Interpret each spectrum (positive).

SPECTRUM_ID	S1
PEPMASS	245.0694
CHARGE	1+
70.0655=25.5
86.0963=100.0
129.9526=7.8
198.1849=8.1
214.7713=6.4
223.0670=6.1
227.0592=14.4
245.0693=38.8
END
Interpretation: Reads as metal adduct ion. This scan alone may not settle the call. Observed at 3.3 min.

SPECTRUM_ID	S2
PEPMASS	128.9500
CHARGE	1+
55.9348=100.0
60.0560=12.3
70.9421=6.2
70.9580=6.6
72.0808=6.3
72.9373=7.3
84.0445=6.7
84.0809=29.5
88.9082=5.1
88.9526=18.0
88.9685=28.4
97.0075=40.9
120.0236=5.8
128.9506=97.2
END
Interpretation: Reads as inorganic or metal-containing ion. Observed at 3.3 min.

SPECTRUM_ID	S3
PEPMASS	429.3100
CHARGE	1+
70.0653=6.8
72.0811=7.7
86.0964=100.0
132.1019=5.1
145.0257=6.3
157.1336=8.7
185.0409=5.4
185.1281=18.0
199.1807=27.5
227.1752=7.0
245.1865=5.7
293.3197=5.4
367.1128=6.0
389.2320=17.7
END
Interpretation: Fragments with one fitting formula: 157.1336 C8H17N2O+, 132.1019 C6H14NO2+, 86.0964 C5H12N+, 72.0811 C4H10N+, 70.0653 C4H8N+. Candidate ion formulas, none certain: C26H41N2O3+ 0.36. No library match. Observed at 3.3 min.

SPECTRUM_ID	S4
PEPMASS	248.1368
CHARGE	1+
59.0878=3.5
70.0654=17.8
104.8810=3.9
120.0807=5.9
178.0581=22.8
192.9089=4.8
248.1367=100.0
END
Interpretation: Fragments with one fitting formula: 120.0807 C8H10N+, 70.0654 C4H8N+. No formula scored well. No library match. Observed at 3.3 min.

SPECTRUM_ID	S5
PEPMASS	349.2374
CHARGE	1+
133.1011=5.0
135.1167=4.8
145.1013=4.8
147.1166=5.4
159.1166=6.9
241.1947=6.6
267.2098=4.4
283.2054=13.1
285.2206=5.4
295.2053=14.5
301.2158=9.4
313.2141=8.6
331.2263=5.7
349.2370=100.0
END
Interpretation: Tentatively Alfadolone, CC12CC(=O)C3C(CCC4CC(O)CCC43C)C1CCC2C(=O)CO (C21H32O4, [M+H]+). Class: Steroids and steroid derivatives. Observed at 3.3 min.
Candidates for C21H32O4 [M+H]+, with the chance of each: Alfadolone, CC12CC(=O)C3C(CCC4CC(O)CCC43C)C1CCC2C(=O)CO (61%); CC(=O)C1(O)CCC2C3CCC4CC(O)CCC4(C)C3C(=O)CC21C (7%); CC12CCCCC1CCC1C2C2CC3(C(O)O2)C(C(=O)CO)CCC13 (5%); CC12CCC(O)CC1CCC1C2C(=O)CC2(C)C1CCC(=O)C2(C)O (4%); something else (23%)
Fragment ions: 349.2370 precursor; 331.2263 C21H31O3+ (loss of H2O); 301.2158 C20H29O2+ (loss of CH4O2); 295.2053 C21H27O+ (loss of 3 H2O); 285.2206 C20H29O+ (loss of CH2O2 + H2O); 283.2054 C20H27O+ (loss of CH6O3); 267.2098 C20H27+ (loss of CH6O4); 241.1947 C18H25+ (loss of C3H8O4); 159.1166 C12H15+ (loss of C9H18O4); 147.1166 C11H15+; 145.1013 C11H13+; 135.1167 C10H15+; 133.1011 C10H13+

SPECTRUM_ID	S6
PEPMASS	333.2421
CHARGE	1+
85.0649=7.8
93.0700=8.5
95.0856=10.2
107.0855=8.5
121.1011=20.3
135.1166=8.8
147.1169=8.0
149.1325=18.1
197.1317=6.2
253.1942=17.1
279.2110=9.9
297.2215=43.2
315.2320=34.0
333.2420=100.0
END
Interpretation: Precursor loses H2O to 315.2320, 2 H2O to 297.2215, 3 H2O to 279.2110. Fragments with one fitting formula: 149.1325 C11H17+, 147.1169 C11H15+, 135.1166 C10H15+, 121.1011 C9H13+, 107.0855 C8H11+, 95.0856 C7H11+, 93.0700 C7H9+, 85.0649 C5H9O+. No formula scored well. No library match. Observed at 3.3 min.

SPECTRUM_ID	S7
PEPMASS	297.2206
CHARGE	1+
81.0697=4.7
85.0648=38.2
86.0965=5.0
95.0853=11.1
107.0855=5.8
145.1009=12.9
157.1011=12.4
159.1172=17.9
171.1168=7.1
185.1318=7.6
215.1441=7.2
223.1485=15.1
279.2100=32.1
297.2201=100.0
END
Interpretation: Precursor loses H2O to 279.2100. Fragments with one fitting formula: 171.1168 C13H15+, 159.1172 C12H15+, 157.1011 C12H13+, 145.1009 C11H13+, 107.0855 C8H11+, 95.0853 C7H11+, 86.0965 C5H12N+, 85.0648 C5H9O+, 81.0697 C6H9+. No formula scored well. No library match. Observed at 3.3 min.

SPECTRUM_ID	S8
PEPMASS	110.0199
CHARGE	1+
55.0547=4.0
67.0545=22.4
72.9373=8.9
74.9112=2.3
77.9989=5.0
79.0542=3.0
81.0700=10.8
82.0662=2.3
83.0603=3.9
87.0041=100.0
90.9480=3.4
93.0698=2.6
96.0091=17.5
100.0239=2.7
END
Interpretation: Likely magnesium adduct ion: MgC2H4N3O+. This scan alone may not settle the call. Observed at 3.3 min.

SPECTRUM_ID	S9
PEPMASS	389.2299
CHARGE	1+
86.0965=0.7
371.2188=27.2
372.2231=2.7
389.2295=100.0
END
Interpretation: Tentatively Arbaprostil, CCCCCC(C)(O)C=CC1C(O)CC(=O)C1CC=CCCCC(=O)O (C21H34O5, [M+Na]+). Observed at 3.4 min.
Candidates for C21H34O5 [M+Na]+, with the chance of each: Arbaprostil, CCCCCC(C)(O)C=CC1C(O)CC(=O)C1CC=CCCCC(=O)O (68%); Prostaglandin E2 methyl ester, CCCCCC(O)C=CC1C(O)CC(=O)C1CC=CCCCC(=O)OC (4%); something else (28%)
Fragment ions: 389.2295 precursor; 371.2188 C21H32NaO4+ (loss of H2O)

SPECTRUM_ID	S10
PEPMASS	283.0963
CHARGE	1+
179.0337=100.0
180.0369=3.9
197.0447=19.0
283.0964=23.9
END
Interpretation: Likely formula C17H14O4 ([M+H]+, ion C17H15O4+). Observed at 3.4 min.
Fragment ions: 283.0964 precursor; 179.0337 C9H7O4+ (loss of C8H8)

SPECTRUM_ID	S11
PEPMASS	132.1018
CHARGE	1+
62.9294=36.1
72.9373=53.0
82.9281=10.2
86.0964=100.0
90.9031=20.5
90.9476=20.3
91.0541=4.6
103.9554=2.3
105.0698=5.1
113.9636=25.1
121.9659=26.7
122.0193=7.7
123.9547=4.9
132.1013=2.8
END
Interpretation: Likely formula C6H13NO2 ([M+H]+, ion C6H14NO2+). Some main peaks are unassigned, so the spectrum may be mixed. Observed at 3.4 min.

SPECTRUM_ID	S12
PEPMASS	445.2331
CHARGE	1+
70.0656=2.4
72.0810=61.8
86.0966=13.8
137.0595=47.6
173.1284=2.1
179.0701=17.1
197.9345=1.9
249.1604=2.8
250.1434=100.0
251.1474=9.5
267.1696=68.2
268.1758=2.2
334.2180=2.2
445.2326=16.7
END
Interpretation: Tentatively JBIR-94, COc1cc(CCC(=O)NCCCCNC(=O)CCc2ccc(O)c(OC)c2)ccc1O (C24H32N2O6, [M+H]+). Class: Phenols. Observed at 3.4 min.
Candidates for C24H32N2O6 [M+H]+, with the chance of each: JBIR-94, COc1cc(CCC(=O)NCCCCNC(=O)CCc2ccc(O)c(OC)c2)ccc1O (70%); something else (30%)
Fragment ions: 445.2326 precursor; 267.1696 C14H23N2O3+ (loss of C10H10O3); 250.1434 C14H20NO3+ (loss of C10H13NO3); 179.0701 C10H11O3+; 137.0595 C8H9O2+; 86.0966 C5H12N+; 72.0810 C4H10N+

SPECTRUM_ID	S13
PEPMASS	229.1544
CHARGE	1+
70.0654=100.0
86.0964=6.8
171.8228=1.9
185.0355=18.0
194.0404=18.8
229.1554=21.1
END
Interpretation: Likely formula C11H20N2O3 ([M+H]+, ion C11H21N2O3+). Class: Carboxylic acids and derivatives. Observed at 3.4 min.
Candidates for C11H20N2O3 [M+H]+, with the chance of each: Pro-ile, CCC(C)C(NC(=O)C1CCCN1)C(=O)O (35%); something else (65%)
Fragment ions: 229.1554 precursor; 86.0964 C5H12N+ (loss of C6H9NO3); 70.0654 C4H8N+ (loss of C7H13NO3)

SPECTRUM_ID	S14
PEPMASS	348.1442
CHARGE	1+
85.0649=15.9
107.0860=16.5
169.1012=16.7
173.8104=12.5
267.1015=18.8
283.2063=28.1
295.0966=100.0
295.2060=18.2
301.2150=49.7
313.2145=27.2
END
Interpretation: Likely formula C18H18O6 ([M+NH4]+, ion C18H22NO6+). This scan alone may not settle the call. Observed at 3.4 min.
Candidates for C18H18O6 [M+NH4]+, with the chance of each: O=C(O)CCc1ccc(O)c(-c2cc(CCC(=O)O)ccc2O)c1 (19%); 2,2-bis(3-hydroxyphenyl)hexanedioic acid, O=C(O)CCCC(C(=O)O)(c1cccc(O)c1)c1cccc(O)c1 (4%); something else (77%)
Fragment ions: 295.0966 C18H15O4+ (loss of 2 H2O + NH3); 267.1015 C17H15O3+ (loss of CH7NO3); 169.1012 C13H13+ (loss of C5H9NO6); 107.0860 C8H11+; 85.0649 C5H9O+

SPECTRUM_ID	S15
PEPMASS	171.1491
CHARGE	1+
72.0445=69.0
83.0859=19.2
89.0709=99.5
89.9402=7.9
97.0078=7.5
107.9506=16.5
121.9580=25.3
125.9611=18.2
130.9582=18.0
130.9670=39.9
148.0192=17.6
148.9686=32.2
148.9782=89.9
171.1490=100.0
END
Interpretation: Likely formula C9H18N2O ([M+H]+, ion C9H19N2O+). Observed at 3.5 min.

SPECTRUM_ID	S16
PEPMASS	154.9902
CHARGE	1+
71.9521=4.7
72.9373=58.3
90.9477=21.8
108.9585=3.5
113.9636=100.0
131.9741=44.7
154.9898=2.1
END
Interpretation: Reads as inorganic or metal-containing ion. Observed at 3.5 min.

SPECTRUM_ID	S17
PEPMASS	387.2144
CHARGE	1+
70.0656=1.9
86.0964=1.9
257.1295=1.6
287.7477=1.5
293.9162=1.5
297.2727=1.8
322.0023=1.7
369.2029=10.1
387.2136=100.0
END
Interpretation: Fragments with one fitting formula: 86.0964 C5H12N+, 70.0656 C4H8N+. No formula scored well. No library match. Observed at 3.5 min.

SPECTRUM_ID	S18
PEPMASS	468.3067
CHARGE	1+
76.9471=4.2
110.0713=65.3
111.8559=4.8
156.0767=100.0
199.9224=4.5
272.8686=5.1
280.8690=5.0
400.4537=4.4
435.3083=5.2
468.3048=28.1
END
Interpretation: Tentative composition C24H42N3O6+. Observed at 3.6 min.
Candidates for C24H41N3O6 [M+H]+, with the chance of each: CCCCCCCCC1OOC(CCCCCCCC(=O)NC(Cc2cnc[nH]2)C(=O)O)O1 (in silico) (11%); something else (89%)
Fragment ions: 468.3048 precursor; 156.0767 C6H10N3O2+; 110.0713 C5H8N3+

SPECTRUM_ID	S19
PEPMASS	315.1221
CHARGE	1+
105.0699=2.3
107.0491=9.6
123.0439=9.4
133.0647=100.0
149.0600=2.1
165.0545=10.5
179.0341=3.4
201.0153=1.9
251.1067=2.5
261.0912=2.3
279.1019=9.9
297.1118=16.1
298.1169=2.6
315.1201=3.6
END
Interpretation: Tentatively 6-Hydroxyenterolactone, O=C1OCC(Cc2cccc(O)c2)C1Cc1cc(O)ccc1O or a related isomer (C18H18O5, [M+H]+). Observed at 3.6 min.
Candidates for C18H18O5 [M+H]+, with the chance of each: 5-Hydroxyenterolactone, O=C1OCC(Cc2cccc(O)c2)C1Cc1cc(O)cc(O)c1 (26%); 4'-Hydroxyenterolactone, O=C1OCC(Cc2ccc(O)c(O)c2)C1Cc1cccc(O)c1 (10%); 4-Hydroxyenterolactone, O=C1OCC(Cc2cccc(O)c2)C1Cc1ccc(O)c(O)c1 (8%); 6'-Hydroxyenterolactone, O=C1OCC(Cc2cc(O)ccc2O)C1Cc1cccc(O)c1 (4%); 6-Hydroxyenterolactone, O=C1OCC(Cc2cccc(O)c2)C1Cc1cc(O)ccc1O (4%); something else (48%)
Fragment ions: 315.1201 precursor; 297.1118 C18H17O4+ (loss of H2O); 279.1019 C18H15O3+ (loss of 2 H2O); 165.0545 C9H9O3+ (loss of C9H10O2); 133.0647 C9H9O+ (loss of C9H10O4); 123.0439 C7H7O2+ (loss of C11H12O3); 107.0491 C7H7O+

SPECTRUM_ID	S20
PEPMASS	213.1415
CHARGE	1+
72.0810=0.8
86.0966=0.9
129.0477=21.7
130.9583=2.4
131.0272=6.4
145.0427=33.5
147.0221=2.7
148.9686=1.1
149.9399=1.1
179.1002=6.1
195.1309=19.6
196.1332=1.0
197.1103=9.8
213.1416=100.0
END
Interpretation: Reads as inorganic or metal-containing ion. This scan alone may not settle the call. Observed at 3.6 min.

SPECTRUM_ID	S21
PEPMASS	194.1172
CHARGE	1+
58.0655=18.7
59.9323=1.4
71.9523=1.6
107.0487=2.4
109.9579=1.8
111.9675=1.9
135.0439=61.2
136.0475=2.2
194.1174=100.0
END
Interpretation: Tentatively (4-carboxyphenyl)methyl-trimethylazanium, C[N+](C)(C)Cc1ccc(C(=O)O)cc1 (C11H16NO2, [M]+). Observed at 3.6 min.
Candidates for C11H16NO2 [M]+, with the chance of each: (4-carboxyphenyl)methyl-trimethylazanium, C[N+](C)(C)Cc1ccc(C(=O)O)cc1 (58%); (3-carboxyphenyl)methyl-trimethylazanium, C[N+](C)(C)Cc1cccc(C(=O)O)c1 (6%); something else (36%)
Fragment ions: 194.1174 precursor; 135.0439 C8H7O2+ (loss of C3H9N); 58.0655 C3H8N+ (loss of C8H8O2)

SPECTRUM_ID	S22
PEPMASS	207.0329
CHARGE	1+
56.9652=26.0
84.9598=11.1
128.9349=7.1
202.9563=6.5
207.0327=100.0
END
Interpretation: Reads as inorganic or metal-containing ion. Observed at 3.7 min.

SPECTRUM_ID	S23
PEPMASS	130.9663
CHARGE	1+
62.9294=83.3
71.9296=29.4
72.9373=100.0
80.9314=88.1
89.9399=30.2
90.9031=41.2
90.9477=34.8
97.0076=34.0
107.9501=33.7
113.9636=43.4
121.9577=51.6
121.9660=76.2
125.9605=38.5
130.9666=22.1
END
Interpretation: Reads as inorganic or metal-containing ion. Observed at 3.7 min.

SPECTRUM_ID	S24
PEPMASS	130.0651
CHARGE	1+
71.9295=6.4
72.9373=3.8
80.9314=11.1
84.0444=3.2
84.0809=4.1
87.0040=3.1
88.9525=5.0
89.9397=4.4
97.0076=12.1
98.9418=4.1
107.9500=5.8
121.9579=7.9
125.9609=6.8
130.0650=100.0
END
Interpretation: Ion formula C9H8N+; adduct and structure open. This ion alone may not settle the call. Observed at 3.7 min.

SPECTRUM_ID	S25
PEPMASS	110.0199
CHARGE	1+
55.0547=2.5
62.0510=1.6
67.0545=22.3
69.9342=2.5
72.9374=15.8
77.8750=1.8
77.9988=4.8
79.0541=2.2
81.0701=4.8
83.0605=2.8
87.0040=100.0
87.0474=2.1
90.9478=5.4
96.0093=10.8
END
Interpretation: Likely magnesium adduct ion: MgC2H4N3O+. This scan alone may not settle the call. Observed at 3.8 min.

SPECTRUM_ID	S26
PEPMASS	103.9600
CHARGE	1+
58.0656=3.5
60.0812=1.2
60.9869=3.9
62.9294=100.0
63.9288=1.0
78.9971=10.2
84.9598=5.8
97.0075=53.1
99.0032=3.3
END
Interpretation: Reads as inorganic or metal-containing ion. Observed at 3.8 min.

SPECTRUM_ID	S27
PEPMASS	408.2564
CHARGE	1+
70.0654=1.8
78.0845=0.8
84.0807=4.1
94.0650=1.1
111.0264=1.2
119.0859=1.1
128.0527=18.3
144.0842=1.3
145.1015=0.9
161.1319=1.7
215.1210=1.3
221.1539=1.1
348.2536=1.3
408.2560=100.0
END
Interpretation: Candidate ion formulas, none certain: C23H38NO3S+ 0.86. The first would be C23H37NO3S as [M+H]+. Assuming C23H38NO3S+: main product ions: 348.2536 C21H34NO3+, 221.1539 C14H21O2+, 161.1319 C12H17+, 145.1015 C11H13+, 144.0842 C7H14NS+, 128.0527 C6H10NS+, 119.0859 C9H11+, 111.0264 C6H7S+, 94.0650 C6H8N+, 84.0807 C5H10N+, 70.0654 C4H8N+. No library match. Observed at 3.8 min.

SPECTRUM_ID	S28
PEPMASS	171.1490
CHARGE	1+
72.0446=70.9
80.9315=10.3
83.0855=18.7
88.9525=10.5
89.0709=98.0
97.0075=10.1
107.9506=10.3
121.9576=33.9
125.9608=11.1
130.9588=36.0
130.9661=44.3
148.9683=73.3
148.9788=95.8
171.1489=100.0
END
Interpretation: Likely formula C9H18N2O ([M+H]+, ion C9H19N2O+). Observed at 3.8 min.

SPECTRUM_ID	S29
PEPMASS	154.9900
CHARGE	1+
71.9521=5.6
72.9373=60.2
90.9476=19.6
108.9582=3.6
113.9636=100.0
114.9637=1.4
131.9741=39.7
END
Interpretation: Reads as inorganic or metal-containing ion. Observed at 3.9 min.

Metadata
Species: Rattus
Acquired on: Q Exactive
Study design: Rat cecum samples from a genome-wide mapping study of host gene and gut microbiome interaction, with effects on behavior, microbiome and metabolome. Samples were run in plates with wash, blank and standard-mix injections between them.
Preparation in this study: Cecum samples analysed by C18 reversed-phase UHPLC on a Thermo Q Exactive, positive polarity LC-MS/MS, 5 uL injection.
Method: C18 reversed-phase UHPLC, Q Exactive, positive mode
Material: cecum
Project: SEED - Rat Cecum
